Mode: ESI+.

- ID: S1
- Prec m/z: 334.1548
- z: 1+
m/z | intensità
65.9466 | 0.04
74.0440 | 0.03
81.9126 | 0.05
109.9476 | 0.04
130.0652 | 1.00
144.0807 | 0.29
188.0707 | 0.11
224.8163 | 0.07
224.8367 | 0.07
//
Tentatively O=C(O)C(Cc1c[nH]c2ccccc12)NCc1c[nH]c2ccccc12 (C20H19N3O2, [M+H]+). Eluted at 194 s.
Candidates for C20H19N3O2 [M+H]+, with the chance of each: O=C(O)C(Cc1c[nH]c2ccccc12)NCc1c[nH]c2ccccc12, p=65%; not listed, p=35%
Annotated peaks: 130.0652 = C9H8N+; 144.0807 = C10H10N+; 188.0707 = C11H10NO2+

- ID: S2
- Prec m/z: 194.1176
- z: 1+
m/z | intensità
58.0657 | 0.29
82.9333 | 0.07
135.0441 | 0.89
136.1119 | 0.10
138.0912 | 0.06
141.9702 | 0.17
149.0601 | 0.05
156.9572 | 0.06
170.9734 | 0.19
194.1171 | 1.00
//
Ion formula C11H16NO2+; adduct and structure open. A better scan would help confirm this. Eluted at 194 s.
Annotated peaks: 58.0657 = C3H8N+; 135.0441 = C8H7O2+ loss of C3H9N; 136.1119 = C9H14N+ loss of C2H2O2; 138.0912 = C8H12NO+ loss of C3H4O; 149.0601 = C9H9O2+ loss of C2H7N; 194.1171 = C11H16NO2+ (precursor)

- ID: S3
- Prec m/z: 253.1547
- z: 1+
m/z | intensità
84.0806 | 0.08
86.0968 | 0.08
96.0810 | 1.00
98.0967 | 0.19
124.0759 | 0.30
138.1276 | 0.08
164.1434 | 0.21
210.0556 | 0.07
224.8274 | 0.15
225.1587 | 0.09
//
Ion C13H21N2O3+, likely [M+H]+ of C13H20N2O3; structure open. A better scan would help confirm this. Eluted at 194 s.
Candidates for C13H20N2O3 [M+H]+, with the chance of each: CC(C)(C)c1cc(NC(=O)C2CCOCC2)no1 (in silico), p=12%; CC1C(=O)N(c2cc(C(C)(C)C)on2)C(O)C1C, p=5%; not listed, p=83%
Annotated peaks: 84.0806 = C5H10N+; 86.0968 = C5H12N+; 96.0810 = C6H10N+; 98.0967 = C6H12N+; 124.0759 = C7H10NO+; 138.1276 = C9H16N+; 164.1434 = C11H18N+ loss of C2H3NO3

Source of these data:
Sample origin: Escherichia coli
Mass spectrometer: Q Exactive HF
Preparation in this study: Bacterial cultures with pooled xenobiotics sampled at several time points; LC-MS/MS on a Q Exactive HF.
Run details: time: time point 5; method: Q Exactive HF
Dataset: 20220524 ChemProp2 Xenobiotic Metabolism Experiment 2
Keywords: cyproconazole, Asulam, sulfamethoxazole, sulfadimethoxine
